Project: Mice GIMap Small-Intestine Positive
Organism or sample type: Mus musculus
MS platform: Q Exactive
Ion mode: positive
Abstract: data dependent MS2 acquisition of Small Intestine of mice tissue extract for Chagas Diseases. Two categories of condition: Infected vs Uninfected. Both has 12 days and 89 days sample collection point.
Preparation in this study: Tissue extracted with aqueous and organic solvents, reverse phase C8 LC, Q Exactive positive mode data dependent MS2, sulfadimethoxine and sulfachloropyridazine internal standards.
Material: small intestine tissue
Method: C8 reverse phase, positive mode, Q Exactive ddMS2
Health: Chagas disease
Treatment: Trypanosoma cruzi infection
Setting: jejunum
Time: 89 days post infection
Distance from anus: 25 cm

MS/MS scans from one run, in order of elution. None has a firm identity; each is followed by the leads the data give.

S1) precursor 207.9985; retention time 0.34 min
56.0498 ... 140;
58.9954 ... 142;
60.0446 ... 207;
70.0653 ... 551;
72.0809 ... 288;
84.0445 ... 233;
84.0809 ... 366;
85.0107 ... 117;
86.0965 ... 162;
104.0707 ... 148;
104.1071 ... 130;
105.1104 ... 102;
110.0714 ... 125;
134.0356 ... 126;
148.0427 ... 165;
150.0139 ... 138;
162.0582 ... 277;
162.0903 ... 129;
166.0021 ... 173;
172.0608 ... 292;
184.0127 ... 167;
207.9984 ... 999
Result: Not annotated.

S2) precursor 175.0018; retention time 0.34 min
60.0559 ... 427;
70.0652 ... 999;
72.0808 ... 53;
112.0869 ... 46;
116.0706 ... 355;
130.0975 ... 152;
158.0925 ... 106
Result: Tentative composition C5H4KN4O+. Another ion of the same compound would help confirm this. Some main peaks are unassigned, so the spectrum may be mixed.

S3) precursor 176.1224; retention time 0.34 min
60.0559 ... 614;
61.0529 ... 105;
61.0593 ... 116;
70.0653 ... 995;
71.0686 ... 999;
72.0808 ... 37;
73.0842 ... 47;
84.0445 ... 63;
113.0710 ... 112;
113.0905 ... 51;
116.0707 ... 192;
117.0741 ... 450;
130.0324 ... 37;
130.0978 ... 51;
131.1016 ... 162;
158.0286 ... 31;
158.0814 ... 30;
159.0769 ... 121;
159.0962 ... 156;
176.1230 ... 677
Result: Composition C6H15N4O2+; not identified further. Likely class: Carboxylic acids and derivatives. The selected precursor is its M+1 isotope peak. Estimated probability 0.98.

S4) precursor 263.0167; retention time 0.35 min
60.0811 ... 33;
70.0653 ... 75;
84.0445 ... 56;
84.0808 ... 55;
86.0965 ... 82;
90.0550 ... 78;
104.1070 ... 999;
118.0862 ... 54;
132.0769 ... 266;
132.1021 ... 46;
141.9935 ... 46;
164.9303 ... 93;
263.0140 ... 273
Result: By mass alone: 84.0445 C4H6NO+.

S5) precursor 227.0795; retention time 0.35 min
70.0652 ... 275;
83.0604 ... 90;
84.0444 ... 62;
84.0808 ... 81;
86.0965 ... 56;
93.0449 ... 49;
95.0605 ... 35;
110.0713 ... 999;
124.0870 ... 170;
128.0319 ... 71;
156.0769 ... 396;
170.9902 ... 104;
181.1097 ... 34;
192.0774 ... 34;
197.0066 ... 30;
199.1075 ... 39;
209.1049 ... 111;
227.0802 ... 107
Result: Composition C11H12N2NaO2+; not identified further. Another ion of the same compound would help confirm this.

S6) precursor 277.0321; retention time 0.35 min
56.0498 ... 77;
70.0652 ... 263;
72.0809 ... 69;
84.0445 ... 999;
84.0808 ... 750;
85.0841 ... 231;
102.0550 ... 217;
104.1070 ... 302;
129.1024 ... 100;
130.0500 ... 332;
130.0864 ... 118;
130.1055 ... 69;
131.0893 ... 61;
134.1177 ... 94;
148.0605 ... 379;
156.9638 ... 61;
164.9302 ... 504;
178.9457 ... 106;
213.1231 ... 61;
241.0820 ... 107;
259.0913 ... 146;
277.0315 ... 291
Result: Likely inorganic or metal-containing ion. A better scan would help confirm this. Estimated probability 0.78.

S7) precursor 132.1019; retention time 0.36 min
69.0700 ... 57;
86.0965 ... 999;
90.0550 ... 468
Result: Tentatively Leucine, CC(C)CC(N)C(=O)O or a related isomer (C6H13NO2, [M+H]+). Estimated probability 0.55.
Ranked candidates for C6H13NO2 [M+H]+: Leucine, CC(C)CC(N)C(=O)O, p=55%; Isoleucine, CCC(C)C(N)C(=O)O, p=6%; none of these, p=39%
Fragment ions: 69.0700 = C5H9+ (loss of CH5NO2); 86.0965 = C5H12N+ (loss of CH2O2); 90.0550 = C3H8NO2+ (loss of C3H6)

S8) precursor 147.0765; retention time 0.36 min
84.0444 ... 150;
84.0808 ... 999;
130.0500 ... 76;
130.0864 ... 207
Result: Composition C5H11N2O3+; not identified further.
